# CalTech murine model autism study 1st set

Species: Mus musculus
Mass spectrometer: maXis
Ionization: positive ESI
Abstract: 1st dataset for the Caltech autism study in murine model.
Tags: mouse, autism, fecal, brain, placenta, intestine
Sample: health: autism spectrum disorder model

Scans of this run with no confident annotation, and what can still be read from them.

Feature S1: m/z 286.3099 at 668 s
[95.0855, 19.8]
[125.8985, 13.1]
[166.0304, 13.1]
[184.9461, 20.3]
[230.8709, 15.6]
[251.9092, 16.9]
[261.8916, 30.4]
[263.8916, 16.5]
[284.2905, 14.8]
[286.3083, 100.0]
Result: Ion formula probably C18H40NO+. Some main peaks are unassigned, so the spectrum may be mixed.

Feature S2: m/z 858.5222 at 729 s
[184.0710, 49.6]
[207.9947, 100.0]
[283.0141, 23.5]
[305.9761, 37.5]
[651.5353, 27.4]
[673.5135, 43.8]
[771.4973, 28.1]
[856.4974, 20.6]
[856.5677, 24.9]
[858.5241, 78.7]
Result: Ion formula probably C46H78NNaO10P+.

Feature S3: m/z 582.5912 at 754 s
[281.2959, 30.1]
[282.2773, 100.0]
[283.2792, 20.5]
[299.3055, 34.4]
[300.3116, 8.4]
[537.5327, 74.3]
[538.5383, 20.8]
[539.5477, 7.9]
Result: [M+NH4]+ of C36H72N2O2; a weak lead is N-[2-(hexadecanoylamino)ethyl]octadecanamide, CCCCCCCCCCCCCCCCCC(=O)NCCNC(=O)CCCCCCCCCCCCCCC or something close to it. (p = 0.70).
Assigned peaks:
- 282.2773 C18H36NO+
- 299.3055 C18H39N2O+
- 537.5327 C34H69N2O2+ (C2H7N lost)
- 539.5477 C34H71N2O2+ (C2H5N lost)
Candidates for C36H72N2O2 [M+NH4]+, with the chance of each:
- N-[2-(hexadecanoylamino)ethyl]octadecanamide, CCCCCCCCCCCCCCCCCC(=O)NCCNC(=O)CCCCCCCCCCCCCCC: 70%
- other: 30%
